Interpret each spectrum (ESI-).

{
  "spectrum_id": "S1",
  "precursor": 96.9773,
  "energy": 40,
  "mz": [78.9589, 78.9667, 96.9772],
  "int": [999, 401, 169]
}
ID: Reads as inorganic or metal-containing ion. Estimated probability 0.80. The spectrum may be mixed. RT 2.7 min.

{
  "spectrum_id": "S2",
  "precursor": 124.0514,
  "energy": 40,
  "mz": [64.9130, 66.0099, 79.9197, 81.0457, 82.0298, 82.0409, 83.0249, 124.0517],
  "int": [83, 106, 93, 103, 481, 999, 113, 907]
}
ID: Likely formula C5H7N3O ([M-H]-, ion C5H6N3O-). This scan alone may not settle the call. Estimated probability 0.78. RT 2.7 min.
Peaks: m/z 124.0517 C5H6N3O- (precursor) | m/z 83.0249 C3H3N2O- (C2H3N lost) | m/z 82.0409 C3H4N3- (C2H2O lost) | m/z 82.0298 C4H4NO- (CH2N2 lost) | m/z 81.0457 C4H5N2- (HNCO lost)

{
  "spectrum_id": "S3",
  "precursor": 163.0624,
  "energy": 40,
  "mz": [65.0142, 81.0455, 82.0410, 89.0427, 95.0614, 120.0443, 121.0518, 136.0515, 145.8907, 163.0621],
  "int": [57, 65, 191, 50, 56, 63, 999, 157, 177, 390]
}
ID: Composition C7H7N4O-; not identified further. This scan alone may not settle the call. Estimated probability 0.92. RT 2.7 min.
Peaks: m/z 163.0621 C7H7N4O- (precursor) | m/z 136.0515 C6H6N3O- (HCN lost) | m/z 121.0518 C5H5N4- (C2H2O lost) | m/z 95.0614 C5H7N2- (C2N2O lost) | m/z 82.0410 C3H4N3- (C4H3NO lost) | m/z 81.0455 C4H5N2- (C3H2N2O lost) | m/z 65.0142 C3HN2- (C4H6N2O lost)

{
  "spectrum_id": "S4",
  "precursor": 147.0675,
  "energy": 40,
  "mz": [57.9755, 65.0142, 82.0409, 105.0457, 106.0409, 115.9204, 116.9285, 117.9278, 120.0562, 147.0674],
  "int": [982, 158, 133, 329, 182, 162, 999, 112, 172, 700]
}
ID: Tentative composition C7H7N4-. This scan alone may not settle the call. RT 2.8 min.

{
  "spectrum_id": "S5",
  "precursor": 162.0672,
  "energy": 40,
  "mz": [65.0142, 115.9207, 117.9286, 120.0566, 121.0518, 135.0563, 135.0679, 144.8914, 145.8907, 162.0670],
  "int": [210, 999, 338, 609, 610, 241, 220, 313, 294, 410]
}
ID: Neutral losses: HCN to 135.0563, C2H2O to 120.0566. Formula: undetermined. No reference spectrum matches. RT 2.8 min.

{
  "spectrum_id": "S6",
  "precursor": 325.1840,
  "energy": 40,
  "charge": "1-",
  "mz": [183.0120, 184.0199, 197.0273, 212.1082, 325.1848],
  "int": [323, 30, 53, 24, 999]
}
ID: Tentatively 4-dodecan-6-ylbenzenesulfonic acid, CCCCCCC(CCCCC)c1ccc(S(=O)(=O)O)cc1 or a related isomer (C18H30O3S, [M-H]-). Likely class: Benzene and substituted derivatives. Estimated probability 0.52. RT 2.8 min.
Peaks: m/z 325.1848 C18H29O3S- (precursor) | m/z 197.0273 C9H9O3S- (C9H20 lost) | m/z 183.0120 C8H7O3S- (C10H22 lost)
Chance of each structure for C18H30O3S [M-H]-: 0.30 4-dodecan-3-ylbenzenesulfonic acid, CCCCCCCCCC(CC)c1ccc(S(=O)(=O)O)cc1 | 0.09 4-dodecan-2-ylbenzenesulfonic acid, CCCCCCCCCCC(C)c1ccc(S(=O)(=O)O)cc1 | 0.03 4-dodecan-6-ylbenzenesulfonic acid, CCCCCCC(CCCCC)c1ccc(S(=O)(=O)O)cc1 | 0.03 4-(4,6,8-trimethylnonan-3-yl)benzenesulfonic acid, CCC(c1ccc(S(=O)(=O)O)cc1)C(C)CC(C)CC(C)C | 0.55 none of these

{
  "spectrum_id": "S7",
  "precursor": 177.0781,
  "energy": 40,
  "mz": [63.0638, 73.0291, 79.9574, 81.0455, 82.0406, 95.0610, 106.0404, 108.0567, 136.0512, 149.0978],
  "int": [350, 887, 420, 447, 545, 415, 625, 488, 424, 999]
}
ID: Tentative composition C8H9N4O-. This ion alone may not settle the call. Estimated probability 0.90. RT 2.8 min.
Peaks: m/z 136.0512 C6H6N3O- (C2H3N lost) | m/z 108.0567 C5H6N3- (C3H3NO lost) | m/z 106.0404 C5H4N3- (C3H5NO lost) | m/z 95.0610 C5H7N2- (C3H2N2O lost) | m/z 82.0406 C3H4N3- (C5H5NO lost) | m/z 81.0455 C4H5N2- (C4H4N2O lost)

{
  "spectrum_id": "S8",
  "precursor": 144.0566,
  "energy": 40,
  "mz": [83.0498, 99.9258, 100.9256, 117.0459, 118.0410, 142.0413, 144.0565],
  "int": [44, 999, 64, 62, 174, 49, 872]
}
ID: Tentative composition C8H6N3-. The spectrum may be mixed. RT 2.8 min.

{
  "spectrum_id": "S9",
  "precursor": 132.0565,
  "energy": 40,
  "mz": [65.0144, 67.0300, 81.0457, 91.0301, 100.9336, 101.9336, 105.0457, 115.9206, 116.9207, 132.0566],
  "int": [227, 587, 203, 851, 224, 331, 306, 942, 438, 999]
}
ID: Tentative composition C7H6N3-. RT 2.8 min.

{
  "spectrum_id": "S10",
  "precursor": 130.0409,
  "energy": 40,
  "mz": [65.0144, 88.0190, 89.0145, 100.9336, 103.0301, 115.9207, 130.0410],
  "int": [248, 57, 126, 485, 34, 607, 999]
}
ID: Tentative composition C7H4N3-. This ion alone may not settle the call. RT 2.8 min.

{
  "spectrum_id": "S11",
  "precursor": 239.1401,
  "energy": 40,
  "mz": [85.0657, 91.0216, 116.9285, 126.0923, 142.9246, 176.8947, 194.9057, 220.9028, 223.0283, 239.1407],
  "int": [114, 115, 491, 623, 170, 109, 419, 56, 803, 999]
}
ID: Formula: undetermined. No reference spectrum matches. The spectrum may be mixed. RT 2.8 min.

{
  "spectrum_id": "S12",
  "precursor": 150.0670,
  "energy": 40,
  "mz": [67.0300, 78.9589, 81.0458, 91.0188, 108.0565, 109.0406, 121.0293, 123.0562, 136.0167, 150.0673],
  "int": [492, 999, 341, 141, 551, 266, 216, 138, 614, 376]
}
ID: Tentative composition C7H8N3O-. Estimated probability 0.64. RT 2.8 min.
Peaks: m/z 150.0673 C7H8N3O- (precursor) | m/z 123.0562 C6H7N2O- (HCN lost) | m/z 109.0406 C5H5N2O- (C2H3N lost) | m/z 108.0565 C5H6N3- (C2H2O lost) | m/z 81.0458 C4H5N2- (C3H3NO lost) | m/z 67.0300 C3H3N2- (C4H5NO lost)

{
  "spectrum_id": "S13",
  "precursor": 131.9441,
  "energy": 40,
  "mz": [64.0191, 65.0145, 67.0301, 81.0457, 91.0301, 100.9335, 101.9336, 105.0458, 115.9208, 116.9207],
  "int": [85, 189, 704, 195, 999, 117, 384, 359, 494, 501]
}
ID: Neutral losses: CH2O to 101.9336. Formula: undetermined. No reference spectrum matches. The spectrum may be mixed. RT 2.8 min.

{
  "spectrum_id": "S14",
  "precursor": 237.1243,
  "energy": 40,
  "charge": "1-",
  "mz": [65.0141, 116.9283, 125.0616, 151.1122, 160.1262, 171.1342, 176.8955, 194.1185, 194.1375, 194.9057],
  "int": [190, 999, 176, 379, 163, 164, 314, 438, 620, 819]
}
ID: Likely formula C12H18N2O3 ([M-H]-, ion C12H17N2O3-). Some main peaks are unassigned, so the spectrum may be mixed. RT 2.8 min.

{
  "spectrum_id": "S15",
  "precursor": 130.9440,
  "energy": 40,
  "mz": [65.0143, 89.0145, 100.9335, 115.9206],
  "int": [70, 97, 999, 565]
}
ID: Reads as inorganic or metal-containing ion. Estimated probability 0.80. RT 2.8 min.

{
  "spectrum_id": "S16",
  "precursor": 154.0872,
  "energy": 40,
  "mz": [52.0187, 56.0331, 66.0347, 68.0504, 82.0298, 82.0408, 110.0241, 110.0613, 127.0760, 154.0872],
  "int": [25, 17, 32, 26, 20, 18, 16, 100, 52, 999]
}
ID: Likely formula C8H13NO2 ([M-H]-, ion C8H12NO2-). Estimated probability 0.88. RT 2.8 min.
Peaks: m/z 154.0872 C8H12NO2- (precursor) | m/z 127.0760 C7H11O2- (HCN lost) | m/z 110.0613 C6H8NO- (C2H4O lost) | m/z 110.0241 C5H4NO2- (C3H8 lost) | m/z 82.0298 C4H4NO- (C4H8O lost) | m/z 68.0504 C4H6N- (C4H6O2 lost) | m/z 66.0347 C4H4N- (C4H8O2 lost) | m/z 52.0187 C3H2N- (C5H10O2 lost)

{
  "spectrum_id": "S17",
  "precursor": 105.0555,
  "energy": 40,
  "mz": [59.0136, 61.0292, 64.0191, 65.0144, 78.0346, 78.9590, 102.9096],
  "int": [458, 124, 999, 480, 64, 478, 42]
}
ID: Neutral losses: C2H6O to 59.0136. Formula: undetermined. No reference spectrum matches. RT 2.8 min.

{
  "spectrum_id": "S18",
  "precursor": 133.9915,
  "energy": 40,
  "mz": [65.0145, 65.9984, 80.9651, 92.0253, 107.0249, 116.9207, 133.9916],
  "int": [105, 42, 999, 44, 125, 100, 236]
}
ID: [M-H]- of C3H5NO3S; best candidate, uncertain: 2-cyanoethanesulfonic acid, N#CCCS(=O)(=O)O. This spectrum alone may not be enough to confirm it. Estimated probability 0.53. RT 2.8 min.
Peaks: m/z 133.9916 C3H4NO3S- (precursor) | m/z 80.9651 HO3S- (C3H3N lost) | m/z 65.9984 C3NO- (H4O2S lost)
Chance of each structure for C3H5NO3S [M-H]-: 0.53 2-cyanoethanesulfonic acid, N#CCCS(=O)(=O)O | 0.47 none of these

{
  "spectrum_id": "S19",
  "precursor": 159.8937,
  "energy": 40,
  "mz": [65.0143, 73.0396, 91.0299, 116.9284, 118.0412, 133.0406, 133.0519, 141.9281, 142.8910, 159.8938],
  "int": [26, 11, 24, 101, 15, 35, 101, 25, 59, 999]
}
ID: Formula: undetermined. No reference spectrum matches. RT 2.8 min.

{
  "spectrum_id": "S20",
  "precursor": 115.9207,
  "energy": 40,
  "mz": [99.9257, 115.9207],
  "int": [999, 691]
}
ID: Reads as inorganic or metal-containing ion. Estimated probability 0.80. RT 2.8 min.

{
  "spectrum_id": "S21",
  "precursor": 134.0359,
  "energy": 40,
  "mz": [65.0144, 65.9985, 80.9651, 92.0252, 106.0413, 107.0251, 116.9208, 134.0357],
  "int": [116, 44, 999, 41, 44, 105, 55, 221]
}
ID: Likely formula C6H5N3O ([M-H]-, ion C6H4N3O-). Some main peaks are unassigned, so the spectrum may be mixed. The spectrum may be mixed. RT 2.8 min.

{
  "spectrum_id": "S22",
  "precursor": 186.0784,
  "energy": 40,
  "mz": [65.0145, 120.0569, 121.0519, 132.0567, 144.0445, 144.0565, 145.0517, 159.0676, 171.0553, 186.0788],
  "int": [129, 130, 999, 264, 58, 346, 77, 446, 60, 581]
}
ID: Composition C9H8N5-; not identified further. This scan alone may not settle the call. Estimated probability 0.97. RT 2.8 min.
Peaks: m/z 186.0788 C9H8N5- (precursor) | m/z 159.0676 C8H7N4- (HCN lost) | m/z 145.0517 C7H5N4- (C2H3N lost) | m/z 144.0565 C8H6N3- (CH2N2 lost) | m/z 132.0567 C7H6N3- (C2H2N2 lost) | m/z 121.0519 C5H5N4- (C4H3N lost) | m/z 120.0569 C6H6N3- (C3H2N2 lost) | m/z 65.0145 C3HN2- (C6H7N3 lost)

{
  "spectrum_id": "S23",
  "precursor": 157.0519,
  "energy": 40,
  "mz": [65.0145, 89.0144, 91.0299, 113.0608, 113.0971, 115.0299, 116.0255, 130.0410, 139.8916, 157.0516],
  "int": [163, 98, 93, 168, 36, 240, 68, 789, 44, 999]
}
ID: Likely formula C8H6N4 ([M-H]-, ion C8H5N4-). Estimated probability 0.85. The spectrum may be mixed. RT 2.8 min.
Peaks: m/z 157.0516 C8H5N4- (precursor) | m/z 130.0410 C7H4N3- (HCN lost) | m/z 91.0299 C5H3N2- (C3H2N2 lost) | m/z 65.0145 C3HN2- (C5H4N2 lost)

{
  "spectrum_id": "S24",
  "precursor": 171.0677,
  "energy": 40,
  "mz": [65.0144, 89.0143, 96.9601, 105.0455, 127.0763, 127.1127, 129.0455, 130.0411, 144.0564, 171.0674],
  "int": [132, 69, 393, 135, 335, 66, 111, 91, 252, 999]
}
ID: Tentative composition C9H7N4-. This ion alone may not settle the call. RT 2.8 min.

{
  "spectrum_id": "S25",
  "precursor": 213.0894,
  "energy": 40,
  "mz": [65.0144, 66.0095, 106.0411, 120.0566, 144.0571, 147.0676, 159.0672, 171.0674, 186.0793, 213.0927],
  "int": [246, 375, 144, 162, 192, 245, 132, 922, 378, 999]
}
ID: Neutral losses: HCN to 186.0793. Formula: undetermined. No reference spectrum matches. RT 2.8 min.

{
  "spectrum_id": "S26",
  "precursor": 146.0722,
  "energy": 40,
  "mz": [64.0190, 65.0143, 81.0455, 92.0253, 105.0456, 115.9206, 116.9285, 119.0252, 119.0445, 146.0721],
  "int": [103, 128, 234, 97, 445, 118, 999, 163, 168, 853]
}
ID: Formula: undetermined. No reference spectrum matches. The spectrum may be mixed. RT 2.8 min.

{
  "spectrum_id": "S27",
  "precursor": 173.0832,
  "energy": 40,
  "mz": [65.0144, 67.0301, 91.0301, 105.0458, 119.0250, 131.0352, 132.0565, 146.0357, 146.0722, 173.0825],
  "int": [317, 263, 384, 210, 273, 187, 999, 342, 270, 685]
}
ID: Neutral losses: HCN to 146.0722, C3H6 to 131.0352. Formula: undetermined. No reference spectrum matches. RT 2.8 min.

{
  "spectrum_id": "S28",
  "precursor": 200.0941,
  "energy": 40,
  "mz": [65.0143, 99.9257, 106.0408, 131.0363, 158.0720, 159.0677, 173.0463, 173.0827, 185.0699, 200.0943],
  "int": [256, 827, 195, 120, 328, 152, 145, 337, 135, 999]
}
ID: Tentative composition C10H10N5-. Estimated probability 0.79. RT 2.8 min.
Peaks: m/z 200.0943 C10H10N5- (precursor) | m/z 185.0699 C9H7N5-• | m/z 173.0827 C9H9N4- (HCN lost) | m/z 159.0677 C8H7N4- (C2H3N lost) | m/z 158.0720 C9H8N3- (CH2N2 lost) | m/z 106.0408 C5H4N3- (C5H6N2 lost) | m/z 65.0143 C3HN2- (C7H9N3 lost)

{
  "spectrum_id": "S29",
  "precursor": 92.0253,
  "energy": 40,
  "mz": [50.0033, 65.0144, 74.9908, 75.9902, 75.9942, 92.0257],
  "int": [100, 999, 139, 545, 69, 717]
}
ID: Tentative composition C4H2N3-. Possibly formed in the source. Estimated probability 0.75. RT 2.9 min.
Peaks: m/z 92.0257 C4H2N3- (precursor) | m/z 65.0144 C3HN2- (HCN lost) | m/z 50.0033 C3N- (CH2N2 lost)

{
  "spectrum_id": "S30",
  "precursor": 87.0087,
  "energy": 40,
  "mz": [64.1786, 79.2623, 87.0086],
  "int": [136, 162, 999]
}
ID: Composition C3H3O3-; not identified further. This scan alone may not settle the call. The spectrum may be mixed. RT 2.9 min.

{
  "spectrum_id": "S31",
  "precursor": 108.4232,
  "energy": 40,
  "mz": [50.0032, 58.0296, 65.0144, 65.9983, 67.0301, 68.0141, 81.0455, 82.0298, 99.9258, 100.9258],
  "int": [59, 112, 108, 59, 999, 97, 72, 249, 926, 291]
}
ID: Formula: undetermined. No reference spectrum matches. The spectrum may be mixed. RT 2.9 min.

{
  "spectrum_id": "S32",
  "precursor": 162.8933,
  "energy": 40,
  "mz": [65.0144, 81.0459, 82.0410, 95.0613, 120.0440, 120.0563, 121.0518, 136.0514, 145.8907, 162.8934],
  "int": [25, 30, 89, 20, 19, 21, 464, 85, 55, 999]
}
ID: Formula: undetermined. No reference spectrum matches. The spectrum may be mixed. RT 2.9 min.

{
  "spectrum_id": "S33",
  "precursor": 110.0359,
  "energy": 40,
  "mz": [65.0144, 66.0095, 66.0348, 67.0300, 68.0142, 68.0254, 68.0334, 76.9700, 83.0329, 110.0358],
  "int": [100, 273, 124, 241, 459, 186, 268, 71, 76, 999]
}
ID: Neutral losses: C2H2O to 68.0254, HNCO to 67.0300, CH3NO to 65.0144. Formula: undetermined. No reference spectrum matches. RT 2.9 min.

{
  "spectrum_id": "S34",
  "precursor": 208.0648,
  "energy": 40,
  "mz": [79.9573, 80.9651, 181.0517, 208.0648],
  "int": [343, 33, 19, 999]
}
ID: [M-H]- of C7H15NO4S; best candidate, uncertain: 3[N-Morpholino]propane sulfonic acid, O=S(=O)(O)CCCN1CCOCC1. Estimated probability 0.61. RT 2.9 min.
Peaks: m/z 208.0648 C7H14NO4S- (precursor) | m/z 80.9651 HO3S- (C7H13NO lost)
Chance of each structure for C7H15NO4S [M-H]-: 0.61 3[N-Morpholino]propane sulfonic acid, O=S(=O)(O)CCCN1CCOCC1 | 0.39 none of these

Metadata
MS platform: Thermo Q Exactive HF-X Orbitrap
Study design: Untargeted metabolomics of mouse cortex and hippocampus compares normal daily sleep, rebound sleep after gentle sleep deprivation, and sickness sleep after LPS injection. All samples were collected at the same time of day to remove circadian effects.
Run details: method: data-dependent MS/MS, negative mode; run type: pooled QC; material: Brain; chromatography: HILIC; SeQuant ZIC- pHILIC (150 x 2.1mm,5um)
Project: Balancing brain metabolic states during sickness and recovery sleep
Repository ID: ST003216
